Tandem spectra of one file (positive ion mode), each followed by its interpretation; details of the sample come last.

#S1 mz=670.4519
95.085	36	C7H11+
109.101	49	C8H13+
121.101	28	C9H13+
123.117	23	C9H15+
133.101	26	C10H13+
135.117	23	C10H15+
141.018	100	C6H5O4+
147.117	28	C11H15+
149.132	20	C11H17+
159.117	24	C12H15+
187.148	24	C14H19+
189.164	40	C14H21+
191.179	20	C14H23+
201.163	27	C15H21+
203.179	30	C15H23+
217.195	31	C16H25+
423.362	79
441.372	55	C30H49O2+
What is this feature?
Ion formula probably C36H64NO10+. Confidence 0.55. Observed at 3.5 min.

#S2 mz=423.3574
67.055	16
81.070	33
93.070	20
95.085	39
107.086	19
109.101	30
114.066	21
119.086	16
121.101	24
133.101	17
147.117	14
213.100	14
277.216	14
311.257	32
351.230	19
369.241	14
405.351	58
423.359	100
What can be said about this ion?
Fragments with one fitting formula: 147.117 C11H15+, 133.101 C10H13+, 121.101 C9H13+, 119.086 C9H11+, 109.101 C8H13+, 107.086 C8H11+, 95.085 C7H11+, 93.070 C7H9+, 81.070 C6H9+, 67.055 C5H7+. Observed at 3.6 min.

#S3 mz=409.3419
67.055	2
81.070	2
95.086	2
97.101	1
107.085	2
109.101	2
112.050	7
113.034	5	C4H5N2O2+
114.066	23
121.101	1
165.139	8	C10H17N2+
293.222	8	C17H29N2O2+
369.194	2
373.321	3	C24H41N2O+
391.259	3
391.332	60	C24H43N2O2+
392.335	7
409.343	100	C24H45N2O3+ precursor
Which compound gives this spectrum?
Ion formula probably C24H45N2O3+. Confidence 0.83. Observed at 3.4 min.

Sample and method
Source given for the study: environmental samples
Acquired on: Q Exactive
Preparation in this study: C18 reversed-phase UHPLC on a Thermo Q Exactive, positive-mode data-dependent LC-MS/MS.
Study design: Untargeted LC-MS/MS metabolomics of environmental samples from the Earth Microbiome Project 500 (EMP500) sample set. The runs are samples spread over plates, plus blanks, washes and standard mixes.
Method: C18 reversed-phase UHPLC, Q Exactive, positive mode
Data set: EMP 500 Metabolomics
MassIVE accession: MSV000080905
